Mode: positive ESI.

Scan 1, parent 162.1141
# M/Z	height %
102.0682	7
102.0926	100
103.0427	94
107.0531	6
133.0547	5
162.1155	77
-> Precursor loses C2H4O2 to 102.0926. Fragments with one fitting formula: 102.0926 C5H12NO+. No confident formula. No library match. Retention 0.3 min.

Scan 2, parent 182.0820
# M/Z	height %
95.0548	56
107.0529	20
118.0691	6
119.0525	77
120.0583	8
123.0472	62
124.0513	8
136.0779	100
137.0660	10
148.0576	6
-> Ion formula probably C9H12NO3+. This scan alone may not settle the call. Some main peaks are unassigned, so the spectrum may be mixed. Retention 0.3 min.

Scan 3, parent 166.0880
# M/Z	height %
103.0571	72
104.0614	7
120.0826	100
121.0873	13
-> Precursor loses CH2O2 to 120.0826. Formula candidates: C6H16NO2S+ (69% of fragment height). Top candidate: [M+H]+ of C6H15NO2S. Under C6H16NO2S+: peaks explained: 120.0826 C5H14NS+, 103.0571 C5H11S+. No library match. Retention 0.4 min.

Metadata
Source given for the study: animalia
Acquired on: maXis
Preparation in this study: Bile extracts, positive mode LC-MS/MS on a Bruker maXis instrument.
Material: bile
Method: positive mode LC-MS/MS, maXis
Dataset: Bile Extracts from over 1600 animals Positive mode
Tags: Bile Acids, Animals, Bile Salts
MassIVE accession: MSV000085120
